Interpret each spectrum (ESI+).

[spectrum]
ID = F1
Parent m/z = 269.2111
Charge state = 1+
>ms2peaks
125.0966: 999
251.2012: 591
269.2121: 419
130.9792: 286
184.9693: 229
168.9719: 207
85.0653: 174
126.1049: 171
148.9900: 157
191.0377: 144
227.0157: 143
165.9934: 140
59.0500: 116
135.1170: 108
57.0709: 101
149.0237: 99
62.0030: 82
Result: [M+H-H2O]+ of C16H30O4; best candidate, uncertain: 2,2,4-Trimethyl-1,3-pentadienol diisobutyrate, CC(C)C(=O)OCC(C)(C)C(OC(=O)C(C)C)C(C)C. This ion alone may not settle the call. Estimated probability 0.53. Observed at 49.8 min. CE 30.
Annotated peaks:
57.0709: C4H9+
59.0500: C3H7O+
85.0653: C5H9O+
125.0966: C8H13O+
135.1170: C10H15+
251.2012: C16H27O2+
269.2121: precursor

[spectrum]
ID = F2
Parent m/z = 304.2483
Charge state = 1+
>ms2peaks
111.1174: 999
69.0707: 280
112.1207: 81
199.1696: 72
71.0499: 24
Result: Likely 2,2,4-Trimethyl-1,3-pentadienol diisobutyrate, CC(C)C(=O)OCC(C)(C)C(OC(=O)C(C)C)C(C)C (C16H30O4, [M+NH4]+). Likely class: Carboxylic acids and derivatives. Estimated probability 0.87. Observed at 49.8 min. CE 30.
Chance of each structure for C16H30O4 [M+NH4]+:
2,2,4-Trimethyl-1,3-pentadienol diisobutyrate, CC(C)C(=O)OCC(C)(C)C(OC(=O)C(C)C)C(C)C (87%)
(3-butanoyloxy-2,2,4-trimethylpentyl) butanoate, CCCC(=O)OCC(C)(C)C(OC(=O)CCC)C(C)C (4%)
none of these (9%)
Annotated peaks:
69.0707: C5H9+
111.1174: C8H15+
199.1696: C12H23O2+

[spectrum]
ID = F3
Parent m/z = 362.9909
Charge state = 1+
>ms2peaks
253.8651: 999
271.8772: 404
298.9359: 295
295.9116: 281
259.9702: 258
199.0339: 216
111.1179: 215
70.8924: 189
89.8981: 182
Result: Reads as inorganic or metal-containing ion. Estimated probability 0.80. Observed at 49.9 min. CE 30.

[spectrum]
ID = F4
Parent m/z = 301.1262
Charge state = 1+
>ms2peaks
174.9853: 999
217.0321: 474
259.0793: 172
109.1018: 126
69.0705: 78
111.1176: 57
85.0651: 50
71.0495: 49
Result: Neutral losses: C3H6 to 259.0793. Tentative formulas, best first: C12H22NaO7+ 0.22; C18H21O2S+ 0.22. Observed at 49.9 min. CE 30.

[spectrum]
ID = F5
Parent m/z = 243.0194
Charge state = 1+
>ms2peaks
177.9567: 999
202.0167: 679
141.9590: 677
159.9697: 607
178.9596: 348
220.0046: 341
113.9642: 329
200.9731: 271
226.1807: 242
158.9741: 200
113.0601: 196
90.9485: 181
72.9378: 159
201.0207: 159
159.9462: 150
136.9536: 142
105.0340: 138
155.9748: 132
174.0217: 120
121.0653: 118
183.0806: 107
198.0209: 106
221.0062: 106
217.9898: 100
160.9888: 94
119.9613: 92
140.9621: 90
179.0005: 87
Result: Reads as inorganic or metal-containing ion. Estimated probability 0.80. Observed at 49.9 min. CE 30.

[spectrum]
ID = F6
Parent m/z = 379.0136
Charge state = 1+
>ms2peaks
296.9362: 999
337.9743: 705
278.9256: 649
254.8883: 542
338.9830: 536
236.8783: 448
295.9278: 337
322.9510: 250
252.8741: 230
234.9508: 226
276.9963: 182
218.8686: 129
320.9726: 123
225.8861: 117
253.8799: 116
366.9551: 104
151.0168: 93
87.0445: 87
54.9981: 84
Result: Reads as inorganic or metal-containing ion. Estimated probability 0.80. Observed at 50.0 min. CE 30.

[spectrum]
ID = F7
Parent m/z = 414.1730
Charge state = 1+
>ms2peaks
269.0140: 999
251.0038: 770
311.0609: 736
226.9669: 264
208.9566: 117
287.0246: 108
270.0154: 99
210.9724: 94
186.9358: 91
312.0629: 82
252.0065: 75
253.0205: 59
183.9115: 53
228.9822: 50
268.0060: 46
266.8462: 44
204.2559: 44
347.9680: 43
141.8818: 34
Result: Reads as iron adduct ion (FeC16H38O6S+). Estimated probability 0.77. Observed at 50.0 min. CE 30.

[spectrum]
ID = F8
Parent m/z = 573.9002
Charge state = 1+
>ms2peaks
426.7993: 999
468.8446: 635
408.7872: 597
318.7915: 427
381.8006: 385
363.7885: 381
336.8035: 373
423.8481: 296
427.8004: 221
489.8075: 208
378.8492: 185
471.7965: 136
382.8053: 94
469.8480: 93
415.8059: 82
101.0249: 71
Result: Reads as inorganic or metal-containing ion. Estimated probability 0.80. Observed at 50.0 min. CE 30.

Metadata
Organism listed for the study: Reticulitermes speratus
Acquired on: Q Exactive
Run details: isolate: SMC_MT548; tissue: Soldier midgut content; organism: Reticulitermes speratus
